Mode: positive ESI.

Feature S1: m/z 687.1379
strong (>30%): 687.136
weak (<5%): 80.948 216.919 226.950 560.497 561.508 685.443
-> Likely inorganic or metal-containing ion. It comes off at 10.6 min.

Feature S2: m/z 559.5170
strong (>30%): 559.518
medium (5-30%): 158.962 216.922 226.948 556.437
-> Likely inorganic or metal-containing ion. It comes off at 10.6 min.

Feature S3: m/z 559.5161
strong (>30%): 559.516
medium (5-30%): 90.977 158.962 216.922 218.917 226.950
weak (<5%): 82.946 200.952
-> Likely inorganic or metal-containing ion. It comes off at 10.8 min.

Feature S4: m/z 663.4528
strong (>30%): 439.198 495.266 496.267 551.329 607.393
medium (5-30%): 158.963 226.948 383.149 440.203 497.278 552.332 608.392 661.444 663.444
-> The ion is C42H64O4P+. This scan alone may not settle the call. It comes off at 10.9 min.

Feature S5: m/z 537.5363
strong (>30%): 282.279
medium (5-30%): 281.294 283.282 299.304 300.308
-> Tentatively N-[2-(hexadecanoylamino)ethyl]hexadecanamide, CCCCCCCCCCCCCCCC(=O)NCCNC(=O)CCCCCCCCCCCCCCC or a related isomer (C34H68N2O2, [M+H]+). Likely class: Fatty Acyls. It comes off at 11.3 min.
Possible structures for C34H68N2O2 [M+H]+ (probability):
N-[2-(hexadecanoylamino)ethyl]hexadecanamide, CCCCCCCCCCCCCCCC(=O)NCCNC(=O)CCCCCCCCCCCCCCC (0.68)
none of these (0.32)
Peaks:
281.294 C18H37N2+
282.279 C18H36NO+
299.304 C18H39N2O+

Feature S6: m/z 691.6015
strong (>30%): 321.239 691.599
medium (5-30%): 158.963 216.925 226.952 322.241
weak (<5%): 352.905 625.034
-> Ion formula probably C45H80NaO3+. This scan alone may not settle the call. It comes off at 11.6 min.

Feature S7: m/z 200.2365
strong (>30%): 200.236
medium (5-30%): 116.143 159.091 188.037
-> The ion is C13H30N+. It comes off at 12.0 min.

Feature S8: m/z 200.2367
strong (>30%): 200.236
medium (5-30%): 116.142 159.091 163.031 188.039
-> Ion formula probably C13H30N+. It comes off at 12.1 min.

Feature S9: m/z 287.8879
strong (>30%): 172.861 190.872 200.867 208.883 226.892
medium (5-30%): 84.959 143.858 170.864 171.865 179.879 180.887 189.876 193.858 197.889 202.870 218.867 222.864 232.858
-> Likely inorganic or metal-containing ion. It comes off at 12.4 min.

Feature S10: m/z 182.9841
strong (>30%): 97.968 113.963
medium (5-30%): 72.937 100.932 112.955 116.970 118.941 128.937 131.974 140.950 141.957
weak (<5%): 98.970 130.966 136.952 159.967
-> Likely inorganic or metal-containing ion. It comes off at 12.4 min.

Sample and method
Sample origin: Homo sapiens
MS platform: maXis
Preparation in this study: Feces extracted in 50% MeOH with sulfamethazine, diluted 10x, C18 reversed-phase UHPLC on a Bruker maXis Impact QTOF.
Material: feces
Extract: 50% methanol
Method: C18 RP-UHPLC, Bruker maXis Impact
Treatment: no buffer
Clinical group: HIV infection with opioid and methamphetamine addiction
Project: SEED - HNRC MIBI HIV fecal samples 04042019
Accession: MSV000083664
